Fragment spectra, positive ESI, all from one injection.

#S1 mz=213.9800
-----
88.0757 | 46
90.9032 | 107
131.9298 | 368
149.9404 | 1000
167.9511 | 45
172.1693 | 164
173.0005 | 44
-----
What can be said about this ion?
Likely inorganic or metal-containing ion. Eluted at 305 s.

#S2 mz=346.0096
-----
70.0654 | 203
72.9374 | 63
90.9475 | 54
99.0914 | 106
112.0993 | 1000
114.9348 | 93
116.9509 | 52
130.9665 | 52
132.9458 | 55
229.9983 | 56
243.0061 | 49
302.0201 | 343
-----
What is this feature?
Reads as iron adduct ion (FeC10H14N2O8+). Eluted at 306 s.

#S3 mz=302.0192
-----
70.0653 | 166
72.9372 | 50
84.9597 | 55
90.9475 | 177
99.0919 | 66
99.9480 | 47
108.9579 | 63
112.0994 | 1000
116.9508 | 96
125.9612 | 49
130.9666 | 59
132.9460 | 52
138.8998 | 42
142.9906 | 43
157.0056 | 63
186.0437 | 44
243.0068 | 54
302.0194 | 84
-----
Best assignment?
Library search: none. No confident formula. By mass alone: 99.0919 C5H11N2+, 70.0653 C4H8N+. Eluted at 308 s.

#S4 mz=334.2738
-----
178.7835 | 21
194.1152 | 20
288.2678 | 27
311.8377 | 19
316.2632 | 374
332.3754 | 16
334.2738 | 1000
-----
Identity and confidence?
The ion is C21H36NO2+. This scan alone may not settle the call. Eluted at 309 s.
Peak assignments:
  288.2678: C20H34N+ (CH2O2 lost)
  316.2632: C21H34NO+ (H2O lost)
  334.2738: precursor
Structure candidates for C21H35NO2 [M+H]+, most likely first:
  Preubetain H, CC(O)CCCCCCCC1CC(O)C(Cc2ccccc2)N1C (0.06)
  CC(O)C1CCC2C3CCC4N(C)C(=O)CCC4(C)C3CCC12C (0.04)
  Preubetain I, CCC(O)CCCCCCC1CC(O)C(Cc2ccccc2)N1C (0.04)
  none of these (0.86)

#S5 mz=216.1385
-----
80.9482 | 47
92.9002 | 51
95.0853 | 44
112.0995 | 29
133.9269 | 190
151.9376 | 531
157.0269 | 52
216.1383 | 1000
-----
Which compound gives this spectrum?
Likely inorganic or metal-containing ion. Eluted at 310 s.

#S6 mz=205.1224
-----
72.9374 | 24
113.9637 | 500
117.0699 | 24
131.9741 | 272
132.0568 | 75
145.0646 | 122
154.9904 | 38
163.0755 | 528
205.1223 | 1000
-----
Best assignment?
Tentative composition C13H17O2+. Eluted at 311 s.

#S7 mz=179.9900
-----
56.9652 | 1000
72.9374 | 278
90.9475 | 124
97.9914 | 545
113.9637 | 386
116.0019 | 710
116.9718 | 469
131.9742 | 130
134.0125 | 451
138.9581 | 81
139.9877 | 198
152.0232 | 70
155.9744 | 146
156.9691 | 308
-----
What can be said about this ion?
Likely inorganic or metal-containing ion. Eluted at 311 s.

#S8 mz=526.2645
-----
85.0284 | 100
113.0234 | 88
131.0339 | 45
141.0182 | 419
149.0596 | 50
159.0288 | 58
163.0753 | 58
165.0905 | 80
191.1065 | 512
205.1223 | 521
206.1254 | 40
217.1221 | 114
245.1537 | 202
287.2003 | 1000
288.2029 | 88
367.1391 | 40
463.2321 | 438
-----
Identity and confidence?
Likely formula C26H36O10 ([M+NH4]+, ion C26H40NO10+). Class: Prenol lipids. Eluted at 312 s.
Peak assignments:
  85.0284: C4H5O2+
  113.0234: C5H5O3+
  131.0339: C5H7O4+
  141.0182: C6H5O4+
  149.0596: C9H9O2+
  159.0288: C6H7O5+
  163.0753: C10H11O2+
  165.0905: C10H13O2+
  191.1065: C12H15O2+
  205.1223: C13H17O2+
  217.1221: C14H17O2+
  245.1537: C16H21O2+
  287.2003: C19H27O2+
  367.1391: C18H23O8+ (C8H17NO2 lost)
  463.2321: C25H35O8+ (CH5NO2 lost)

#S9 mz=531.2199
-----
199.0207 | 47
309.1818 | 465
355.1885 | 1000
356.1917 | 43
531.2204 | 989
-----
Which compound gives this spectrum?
Likely formula C26H36O10 ([M+Na]+, ion C26H36NaO10+). Eluted at 312 s.
Peak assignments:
  199.0207: C6H8NaO6+
  309.1818: C19H26NaO2+
  355.1885: C20H28NaO4+ (C6H8O6 lost)
  531.2204: precursor

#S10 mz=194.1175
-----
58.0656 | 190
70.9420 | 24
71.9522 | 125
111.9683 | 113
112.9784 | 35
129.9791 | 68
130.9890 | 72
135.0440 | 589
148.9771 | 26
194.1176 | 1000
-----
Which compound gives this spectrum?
Likely formula C11H16NO2 ([M]+, ion C11H16NO2+). Eluted at 313 s.
Peak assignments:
  58.0656: C3H8N+ (C8H8O2 lost)
  135.0440: C8H7O2+ (C3H9N lost)
  194.1176: precursor
Structure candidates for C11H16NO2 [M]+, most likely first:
  (4-carboxyphenyl)methyl-trimethylazanium, C[N+](C)(C)Cc1ccc(C(=O)O)cc1 (0.48)
  (3-carboxyphenyl)methyl-trimethylazanium, C[N+](C)(C)Cc1cccc(C(=O)O)c1 (0.03)
  none of these (0.49)

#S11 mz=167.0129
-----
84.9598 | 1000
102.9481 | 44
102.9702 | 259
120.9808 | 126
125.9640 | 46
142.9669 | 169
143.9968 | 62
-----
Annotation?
Likely inorganic or metal-containing ion. Eluted at 315 s.

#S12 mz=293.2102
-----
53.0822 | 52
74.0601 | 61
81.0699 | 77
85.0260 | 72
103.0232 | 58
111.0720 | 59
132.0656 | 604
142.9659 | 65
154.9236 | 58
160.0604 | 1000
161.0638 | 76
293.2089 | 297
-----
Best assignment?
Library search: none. No confident formula. By mass alone: 81.0699 C6H9+, 74.0601 C3H8NO+. Eluted at 315 s.

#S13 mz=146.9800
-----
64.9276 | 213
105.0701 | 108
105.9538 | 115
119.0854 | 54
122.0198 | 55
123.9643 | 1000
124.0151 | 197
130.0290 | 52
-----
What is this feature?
Likely inorganic or metal-containing ion. This scan alone may not settle the call. Eluted at 317 s.

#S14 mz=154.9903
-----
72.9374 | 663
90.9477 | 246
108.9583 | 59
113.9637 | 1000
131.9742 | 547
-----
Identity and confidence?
Likely inorganic or metal-containing ion. Eluted at 318 s.

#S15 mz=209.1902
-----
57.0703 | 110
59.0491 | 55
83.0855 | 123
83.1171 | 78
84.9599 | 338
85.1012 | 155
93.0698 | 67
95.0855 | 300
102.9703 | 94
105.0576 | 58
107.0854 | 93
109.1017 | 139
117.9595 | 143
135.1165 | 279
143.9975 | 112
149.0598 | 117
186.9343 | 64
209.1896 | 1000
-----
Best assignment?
The ion is C14H25O+. Eluted at 320 s.
Peak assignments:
  57.0703: C4H9+ (C10H16O lost)
  59.0491: C3H7O+ (C11H18 lost)
  83.0855: C6H11+ (C8H14O lost)
  85.1012: C6H13+ (C8H12O lost)
  93.0698: C7H9+ (C7H16O lost)
  95.0855: C7H11+ (C7H14O lost)
  107.0854: C8H11+ (C6H14O lost)
  109.1017: C8H13+ (C6H12O lost)
  135.1165: C10H15+ (C4H10O lost)
  209.1896: precursor
Structure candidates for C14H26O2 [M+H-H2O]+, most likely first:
  2,4,7,9-Tetramethyl-5-decyne-4,7-diol, CC(C)CC(C)(O)C#CC(C)(O)CC(C)C (0.30)
  none of these (0.70)

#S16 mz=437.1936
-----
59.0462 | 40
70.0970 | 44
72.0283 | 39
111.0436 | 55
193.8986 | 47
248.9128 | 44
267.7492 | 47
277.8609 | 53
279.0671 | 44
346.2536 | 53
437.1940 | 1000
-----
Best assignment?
The ion is C24H30NaO6+. This scan alone may not settle the call. Eluted at 320 s.

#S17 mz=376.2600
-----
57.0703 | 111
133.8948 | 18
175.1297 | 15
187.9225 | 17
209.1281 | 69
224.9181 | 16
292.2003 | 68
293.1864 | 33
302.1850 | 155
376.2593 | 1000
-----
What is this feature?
The ion is C21H34N3O3+. Eluted at 320 s.

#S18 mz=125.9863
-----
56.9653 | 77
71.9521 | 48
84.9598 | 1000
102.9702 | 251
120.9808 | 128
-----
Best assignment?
Reads as calcium adduct ion (CaC3H4NO2+). Eluted at 321 s.

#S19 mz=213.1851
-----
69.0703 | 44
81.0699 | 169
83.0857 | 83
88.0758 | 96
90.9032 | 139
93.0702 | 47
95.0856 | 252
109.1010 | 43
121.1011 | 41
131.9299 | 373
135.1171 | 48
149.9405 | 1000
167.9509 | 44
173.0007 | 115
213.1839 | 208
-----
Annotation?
Likely formula C13H24O2 ([M+H]+, ion C13H25O2+). Much of the strong signal is not assigned to this ion. Eluted at 322 s.

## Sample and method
Species: Homo sapiens
Instrument: Q Exactive
Extract: methanol-water (4:1)
Material: blood plasma
Sampling clock time: 5:20
Time: Visit1
Clinical group: sleep deprivation
Method: C18 positive mode Q Exactive
Project: ONR Primary - Human-Plasma
